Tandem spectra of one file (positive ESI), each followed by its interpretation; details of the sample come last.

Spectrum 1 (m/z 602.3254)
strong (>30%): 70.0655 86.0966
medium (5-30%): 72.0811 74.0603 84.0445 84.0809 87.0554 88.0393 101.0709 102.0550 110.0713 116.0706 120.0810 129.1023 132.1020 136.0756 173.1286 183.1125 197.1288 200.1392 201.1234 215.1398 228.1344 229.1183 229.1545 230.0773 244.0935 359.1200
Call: Low-mass fragments fit 116.0706 C5H10NO2+, 102.0550 C4H8NO2+, 101.0709 C4H9N2O+, 88.0393 C3H6NO2+, 87.0554 C3H7N2O+, 86.0966 C5H12N+, 84.0809 C5H10N+, 84.0445 C4H6NO+, 74.0603 C3H8NO+, 72.0811 C4H10N+, 70.0655 C4H8N+. Often a marker: 86.0966 (leucine or isoleucine immonium), 70.0655 (proline immonium); isomers are possible. Formula: undetermined. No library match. Retention time: 2.3 min.

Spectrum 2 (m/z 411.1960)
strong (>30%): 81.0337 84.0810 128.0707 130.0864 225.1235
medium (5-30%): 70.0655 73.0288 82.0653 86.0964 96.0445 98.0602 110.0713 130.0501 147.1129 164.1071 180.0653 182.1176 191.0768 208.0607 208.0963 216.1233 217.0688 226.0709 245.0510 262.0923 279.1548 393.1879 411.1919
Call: Ion formula probably C16H31N2O10+. Confidence 0.50. Retention time: 0.3 min.
Peaks: 70.0655 C4H8N+ | 73.0288 C3H5O2+ | 81.0337 C5H5O+ | 82.0653 C5H8N+ | 84.0810 C5H10N+ | 86.0964 C5H12N+ | 96.0445 C5H6NO+ | 98.0602 C5H8NO+ | 128.0707 C6H10NO2+ | 130.0501 C5H8NO3+ | 130.0864 C6H12NO2+ | 147.1129 C6H15N2O2+ | 164.1071 C10H14NO+ | 180.0653 C9H10NO3+ | 182.1176 C10H16NO2+ | 208.0607 C10H10NO4+ | 208.0963 C11H14NO3+ | 216.1233 C10H18NO4+ | 225.1235 C11H17N2O3+ | 226.0709 C10H12NO5+ | 245.0510 C6H13O10+ | 262.0923 C10H16NO7+ | 279.1548 C11H23N2O6+ | 393.1879 C16H29N2O9+ loss of H2O

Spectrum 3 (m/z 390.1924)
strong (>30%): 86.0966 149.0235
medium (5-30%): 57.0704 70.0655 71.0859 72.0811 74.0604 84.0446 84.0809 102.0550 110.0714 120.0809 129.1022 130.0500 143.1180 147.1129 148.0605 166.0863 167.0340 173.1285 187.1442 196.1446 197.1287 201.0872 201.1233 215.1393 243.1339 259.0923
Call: Low-mass fragments fit 147.1129 C6H15N2O2+, 130.0500 C5H8NO3+, 102.0550 C4H8NO2+, 86.0966 C5H12N+, 84.0809 C5H10N+, 84.0446 C4H6NO+, 74.0604 C3H8NO+, 72.0811 C4H10N+, 71.0859 C5H11+, 70.0655 C4H8N+, 57.0704 C4H9+. Often a marker: 86.0966 (leucine or isoleucine immonium), 84.0809 (lysine or pipecolate immonium), 84.0446 (glutamate or glutamine fragment); isomers are possible. Formula: undetermined. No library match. Retention time: 0.5 min.

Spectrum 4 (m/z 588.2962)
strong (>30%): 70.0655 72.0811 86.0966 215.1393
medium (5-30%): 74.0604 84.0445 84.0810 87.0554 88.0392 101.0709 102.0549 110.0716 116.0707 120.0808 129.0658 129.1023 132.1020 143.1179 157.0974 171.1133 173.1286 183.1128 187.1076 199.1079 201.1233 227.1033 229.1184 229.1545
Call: Low-mass fragments fit 157.0974 C7H13N2O2+, 129.0658 C5H9N2O2+, 116.0707 C5H10NO2+, 102.0549 C4H8NO2+, 101.0709 C4H9N2O+, 88.0392 C3H6NO2+, 87.0554 C3H7N2O+, 86.0966 C5H12N+, 84.0810 C5H10N+, 84.0445 C4H6NO+, 74.0604 C3H8NO+, 72.0811 C4H10N+, 70.0655 C4H8N+. Often a marker: 86.0966 (leucine or isoleucine immonium), 84.0810 (lysine or pipecolate immonium), 84.0445 (glutamate or glutamine fragment); isomers are possible. Formula: undetermined. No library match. Retention time: 1.9 min.

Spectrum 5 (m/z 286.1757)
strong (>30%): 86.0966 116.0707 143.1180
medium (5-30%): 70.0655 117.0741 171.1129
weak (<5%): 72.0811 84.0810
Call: Tentatively Ala-Val-Pro, CC(N)C(=O)NC(C(=O)N1CCCC1C(=O)O)C(C)C or a related isomer (C13H23N3O4, [M+H]+). Class: Carboxylic acids and derivatives. Confidence 0.51. Retention time: 1.8 min.
Peaks: 70.0655 C4H8N+ | 72.0811 C4H10N+ | 86.0966 C5H12N+ | 116.0707 C5H10NO2+ | 143.1180 C7H15N2O+ | 171.1129 C8H15N2O2+
Ranked candidates for C13H23N3O4 [M+H]+: Ala-Val-Pro, CC(N)C(=O)NC(C(=O)N1CCCC1C(=O)O)C(C)C, p=51% | Val-Ala-Pro, CC(NC(=O)C(N)C(C)C)C(=O)N1CCCC1C(=O)O, p=4% | CC(C)CC(N)C(=O)NCC(=O)N1CCCC1C(=O)O, p=4% | none of these, p=41%

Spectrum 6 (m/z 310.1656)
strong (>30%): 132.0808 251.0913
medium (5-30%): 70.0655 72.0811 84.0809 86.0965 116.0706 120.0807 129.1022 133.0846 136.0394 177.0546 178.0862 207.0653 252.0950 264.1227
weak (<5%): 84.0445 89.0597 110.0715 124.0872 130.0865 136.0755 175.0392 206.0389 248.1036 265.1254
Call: [M]+ of C16H24NO5; best candidate, uncertain: Sinapine, COc1cc(C=CC(=O)OCC[N+](C)(C)C)cc(OC)c1O. Confidence 0.64. Retention time: 2.0 min.
Peaks: 70.0655 C4H8N+ | 72.0811 C4H10N+ | 84.0445 C4H6NO+ | 84.0809 C5H10N+ | 86.0965 C5H12N+ | 116.0706 C5H10NO2+ | 130.0865 C6H12NO2+ | 132.0808 C9H10N+ | 136.0394 C7H6NO2+ | 177.0546 C10H9O3+ | 178.0862 C10H12NO2+ | 207.0653 C11H11O4+ | 251.0913 C13H15O5+ loss of C3H9N | 264.1227 C14H18NO4+ loss of C2H6O
Ranked candidates for C16H24NO5 [M]+: Sinapine, COc1cc(C=CC(=O)OCC[N+](C)(C)C)cc(OC)c1O, p=64% | COc1cc(C=CC(=O)OCC[N+](C)(C)C)c(OC)cc1O, p=5% | none of these, p=31%

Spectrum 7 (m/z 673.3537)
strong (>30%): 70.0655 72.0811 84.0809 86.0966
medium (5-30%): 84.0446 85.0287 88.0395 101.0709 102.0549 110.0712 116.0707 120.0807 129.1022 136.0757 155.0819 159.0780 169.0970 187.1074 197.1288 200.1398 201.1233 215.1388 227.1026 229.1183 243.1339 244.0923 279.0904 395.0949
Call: Low-mass fragments fit 116.0707 C5H10NO2+, 110.0712 C5H8N3+, 102.0549 C4H8NO2+, 101.0709 C4H9N2O+, 88.0395 C3H6NO2+, 86.0966 C5H12N+, 85.0287 C4H5O2+, 84.0809 C5H10N+, 84.0446 C4H6NO+, 72.0811 C4H10N+, 70.0655 C4H8N+. Often a marker: 86.0966 (leucine or isoleucine immonium), 84.0809 (lysine or pipecolate immonium), 84.0446 (glutamate or glutamine fragment); isomers are possible. Formula: undetermined. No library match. Retention time: 2.1 min.

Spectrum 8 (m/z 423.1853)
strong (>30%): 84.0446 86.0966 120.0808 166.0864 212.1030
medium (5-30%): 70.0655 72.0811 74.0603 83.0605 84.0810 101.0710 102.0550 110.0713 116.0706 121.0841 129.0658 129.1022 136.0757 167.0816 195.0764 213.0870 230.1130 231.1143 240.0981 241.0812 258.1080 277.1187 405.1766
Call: Likely formula C19H26N4O7 ([M+H]+, ion C19H27N4O7+). Confidence 1.00. Retention time: 1.6 min.
Peaks: 70.0655 C4H8N+ | 72.0811 C4H10N+ | 74.0603 C3H8NO+ | 83.0605 C4H7N2+ | 84.0446 C4H6NO+ | 84.0810 C5H10N+ | 86.0966 C5H12N+ | 101.0710 C4H9N2O+ | 102.0550 C4H8NO2+ | 110.0713 C5H8N3+ | 116.0706 C5H10NO2+ | 129.0658 C5H9N2O2+ | 129.1022 C6H13N2O+ | 136.0757 C8H10NO+ | 166.0864 C9H12NO2+ | 167.0816 C8H11N2O2+ | 195.0764 C9H11N2O3+ | 212.1030 C9H14N3O3+ | 213.0870 C9H13N2O4+ | 230.1130 C9H16N3O4+ | 231.1143 C13H15N2O2+ | 240.0981 C10H14N3O4+ | 241.0812 C10H13N2O5+ | 258.1080 C10H16N3O5+ | 277.1187 C14H17N2O4+ | 405.1766 C19H25N4O6+ loss of H2O
Ranked candidates for C19H26N4O7 [M+H]+: Gln-Glu-Phe, NC(=O)CCC(N)C(=O)NC(CCC(=O)O)C(=O)NC(Cc1ccccc1)C(=O)O, p=27% | Glu-Gln-Phe, NC(=O)CCC(NC(=O)C(N)CCC(=O)O)C(=O)NC(Cc1ccccc1)C(=O)O, p=10% | none of these, p=63%

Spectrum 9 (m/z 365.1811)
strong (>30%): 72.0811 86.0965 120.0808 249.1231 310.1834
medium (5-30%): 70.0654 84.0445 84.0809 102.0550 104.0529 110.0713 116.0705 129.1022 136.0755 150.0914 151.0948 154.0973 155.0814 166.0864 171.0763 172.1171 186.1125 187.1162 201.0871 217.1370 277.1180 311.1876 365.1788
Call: Low-mass fragments fit 171.0763 C7H11N2O3+, 154.0973 C7H12N3O+, 116.0705 C5H10NO2+, 110.0713 C5H8N3+, 102.0550 C4H8NO2+, 86.0965 C5H12N+, 84.0809 C5H10N+, 84.0445 C4H6NO+, 72.0811 C4H10N+, 70.0654 C4H8N+. Often a marker: 86.0965 (leucine or isoleucine immonium), 84.0809 (lysine or pipecolate immonium), 70.0654 (proline immonium); isomers are possible. Formula: undetermined. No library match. Retention time: 1.5 min.

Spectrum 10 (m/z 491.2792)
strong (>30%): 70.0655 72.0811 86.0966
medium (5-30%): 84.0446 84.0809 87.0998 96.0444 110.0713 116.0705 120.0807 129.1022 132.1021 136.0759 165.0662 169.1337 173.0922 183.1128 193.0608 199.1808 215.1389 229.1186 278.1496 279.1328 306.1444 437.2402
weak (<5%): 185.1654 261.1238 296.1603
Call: Low-mass fragments fit 173.0922 C7H13N2O3+, 116.0705 C5H10NO2+, 110.0713 C5H8N3+, 86.0966 C5H12N+, 84.0809 C5H10N+, 84.0446 C4H6NO+, 72.0811 C4H10N+, 70.0655 C4H8N+. Often a marker: 86.0966 (leucine or isoleucine immonium), 70.0655 (proline immonium); isomers are possible. Formula: undetermined. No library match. Retention time: 2.3 min.

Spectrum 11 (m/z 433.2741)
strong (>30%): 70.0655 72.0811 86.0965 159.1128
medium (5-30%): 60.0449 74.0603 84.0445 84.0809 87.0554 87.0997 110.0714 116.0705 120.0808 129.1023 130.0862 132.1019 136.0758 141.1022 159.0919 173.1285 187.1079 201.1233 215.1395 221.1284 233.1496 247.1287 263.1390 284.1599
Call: Low-mass fragments fit 159.0919 C10H11N2+, 116.0705 C5H10NO2+, 87.0554 C3H7N2O+, 86.0965 C5H12N+, 84.0809 C5H10N+, 84.0445 C4H6NO+, 74.0603 C3H8NO+, 72.0811 C4H10N+, 70.0655 C4H8N+, 60.0449 C2H6NO+. Often a marker: 86.0965 (leucine or isoleucine immonium), 84.0809 (lysine or pipecolate immonium), 70.0655 (proline immonium); isomers are possible. Formula: undetermined. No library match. Retention time: 2.0 min.

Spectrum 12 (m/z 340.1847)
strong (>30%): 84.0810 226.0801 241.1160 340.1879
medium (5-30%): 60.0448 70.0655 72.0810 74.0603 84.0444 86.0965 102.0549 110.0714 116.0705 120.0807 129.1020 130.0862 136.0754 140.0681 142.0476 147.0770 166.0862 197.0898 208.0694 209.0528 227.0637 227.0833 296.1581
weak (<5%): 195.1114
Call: Low-mass fragments fit 116.0705 C5H10NO2+, 102.0549 C4H8NO2+, 86.0965 C5H12N+, 84.0810 C5H10N+, 84.0444 C4H6NO+, 74.0603 C3H8NO+, 72.0810 C4H10N+, 70.0655 C4H8N+, 60.0448 C2H6NO+. Often a marker: 86.0965 (leucine or isoleucine immonium), 84.0810 (lysine or pipecolate immonium), 70.0655 (proline immonium); isomers are possible. Formula: undetermined. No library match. Retention time: 1.0 min.

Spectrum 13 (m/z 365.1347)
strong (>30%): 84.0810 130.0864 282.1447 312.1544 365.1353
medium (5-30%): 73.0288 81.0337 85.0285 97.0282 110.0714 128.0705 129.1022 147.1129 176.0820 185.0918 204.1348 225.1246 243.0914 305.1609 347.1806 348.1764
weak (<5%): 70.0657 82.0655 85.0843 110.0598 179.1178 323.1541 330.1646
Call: Low-mass fragments fit 147.1129 C6H15N2O2+, 130.0864 C6H12NO2+, 85.0285 C4H5O2+, 84.0810 C5H10N+, 81.0337 C5H5O+, 73.0288 C3H5O2+. Often a marker: 84.0810 (lysine or pipecolate immonium); isomers are possible. Formula: undetermined. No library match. Retention time: 0.2 min.

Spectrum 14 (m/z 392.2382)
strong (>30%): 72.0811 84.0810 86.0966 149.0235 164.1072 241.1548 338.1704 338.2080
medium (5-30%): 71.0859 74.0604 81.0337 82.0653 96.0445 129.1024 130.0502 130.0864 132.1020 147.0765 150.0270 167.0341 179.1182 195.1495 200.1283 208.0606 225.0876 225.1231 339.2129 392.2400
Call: Mass differences fit 3 H2O to 338.2080. Low-mass fragments fit 164.1072 C10H14NO+, 147.0765 C5H11N2O3+, 130.0502 C5H8NO3+, 129.1024 C6H13N2O+, 86.0966 C5H12N+, 84.0810 C5H10N+, 82.0653 C5H8N+, 81.0337 C5H5O+, 74.0604 C3H8NO+, 72.0811 C4H10N+, 71.0859 C5H11+. Often a marker: 86.0966 (leucine or isoleucine immonium), 84.0810 (lysine or pipecolate immonium); isomers are possible. Formula: undetermined. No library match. Retention time: 0.4 min.

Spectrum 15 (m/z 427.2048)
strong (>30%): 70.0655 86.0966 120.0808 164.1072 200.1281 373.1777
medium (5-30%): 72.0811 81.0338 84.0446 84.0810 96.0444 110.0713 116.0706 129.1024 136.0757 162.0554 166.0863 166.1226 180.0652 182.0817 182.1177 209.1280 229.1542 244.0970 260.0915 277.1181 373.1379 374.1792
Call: Low-mass fragments fit 129.1024 C6H13N2O+, 116.0706 C5H10NO2+, 110.0713 C5H8N3+, 86.0966 C5H12N+, 84.0810 C5H10N+, 84.0446 C4H6NO+, 81.0338 C5H5O+, 72.0811 C4H10N+, 70.0655 C4H8N+. Often a marker: 110.0713 (histidine immonium), 86.0966 (leucine or isoleucine immonium), 84.0810 (lysine or pipecolate immonium); isomers are possible. Formula: undetermined. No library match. Retention time: 1.5 min.

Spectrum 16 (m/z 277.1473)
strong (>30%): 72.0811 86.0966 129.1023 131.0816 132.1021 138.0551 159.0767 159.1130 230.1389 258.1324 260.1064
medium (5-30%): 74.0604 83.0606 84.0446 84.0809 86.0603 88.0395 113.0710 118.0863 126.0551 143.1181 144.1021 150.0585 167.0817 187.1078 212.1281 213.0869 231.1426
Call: Ion formula probably C12H22NO6+. What was isolated is the M+1 isotope of that ion. Confidence 0.73. Retention time: 0.4 min.

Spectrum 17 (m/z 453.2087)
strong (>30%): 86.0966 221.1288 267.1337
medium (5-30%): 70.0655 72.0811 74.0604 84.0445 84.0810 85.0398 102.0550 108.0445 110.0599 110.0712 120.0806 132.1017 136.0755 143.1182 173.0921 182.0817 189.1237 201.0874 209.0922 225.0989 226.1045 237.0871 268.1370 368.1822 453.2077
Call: Low-mass fragments fit 173.0921 C7H13N2O3+, 143.1182 C7H15N2O+, 110.0712 C5H8N3+, 108.0445 C6H6NO+, 102.0550 C4H8NO2+, 86.0966 C5H12N+, 85.0398 C3H5N2O+, 84.0810 C5H10N+, 84.0445 C4H6NO+, 74.0604 C3H8NO+, 72.0811 C4H10N+, 70.0655 C4H8N+. Often a marker: 110.0712 (histidine immonium), 86.0966 (leucine or isoleucine immonium), 84.0810 (lysine or pipecolate immonium); isomers are possible. Formula candidates: C19H29N6O7+ 0.10. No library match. Retention time: 0.8 min.

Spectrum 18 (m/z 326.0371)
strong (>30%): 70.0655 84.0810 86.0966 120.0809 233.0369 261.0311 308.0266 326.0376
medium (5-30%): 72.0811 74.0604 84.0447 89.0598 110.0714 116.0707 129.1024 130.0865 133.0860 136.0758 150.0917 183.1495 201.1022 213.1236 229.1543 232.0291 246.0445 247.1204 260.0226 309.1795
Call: Ion formula probably C11H12N5O3S2+. Confidence 0.56. Retention time: 1.6 min.
Peaks: 70.0655 C4H8N+ | 74.0604 C3H8NO+ | 84.0447 C4H6NO+ | 110.0714 C5H8N3+ | 136.0758 C8H10NO+ | 150.0917 C9H12NO+ | 201.1022 C10H11N5+• | 232.0291 C9H6N5OS+ loss of C2H6O2S | 246.0445 C10H8N5OS+ loss of CH4O2S | 260.0226 C10H6N5O2S+ loss of CH6OS | 261.0311 C10H7N5O2S+• | 308.0266 C11H10N5O2S2+ loss of H2O | 326.0376 C11H12N5O3S2+ (precursor)
Ranked candidates for C11H11N5O3S2 [M+H]+: Urothion, CSc1c(C(O)CO)sc2nc3nc(N)[nH]c(=O)c3nc12, p=39% | none of these, p=61%

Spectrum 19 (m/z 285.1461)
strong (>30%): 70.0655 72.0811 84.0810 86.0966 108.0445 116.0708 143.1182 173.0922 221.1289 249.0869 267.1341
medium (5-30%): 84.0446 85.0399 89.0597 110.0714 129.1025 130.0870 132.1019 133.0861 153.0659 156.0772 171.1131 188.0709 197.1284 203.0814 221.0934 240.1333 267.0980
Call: Low-mass fragments fit 173.0922 C7H13N2O3+, 143.1182 C7H15N2O+, 130.0870 C6H12NO2+, 129.1025 C6H13N2O+, 116.0708 C5H10NO2+, 89.0597 C4H9O2+, 86.0966 C5H12N+, 85.0399 C3H5N2O+, 84.0810 C5H10N+, 84.0446 C4H6NO+, 72.0811 C4H10N+, 70.0655 C4H8N+. Often a marker: 89.0597 (polyethylene glycol unit), 86.0966 (leucine or isoleucine immonium), 84.0810 (lysine or pipecolate immonium); isomers are possible. Formula: undetermined. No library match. Retention time: 0.8 min.

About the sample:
Species: Mus musculus
Mass spectrometer: QExactive
Study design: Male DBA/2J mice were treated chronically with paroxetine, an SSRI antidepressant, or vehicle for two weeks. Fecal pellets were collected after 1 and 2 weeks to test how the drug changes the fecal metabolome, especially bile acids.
Sample: material: feces; time: 1 week; strain: DBA/2J
Title: Mouse Paroxetine administration
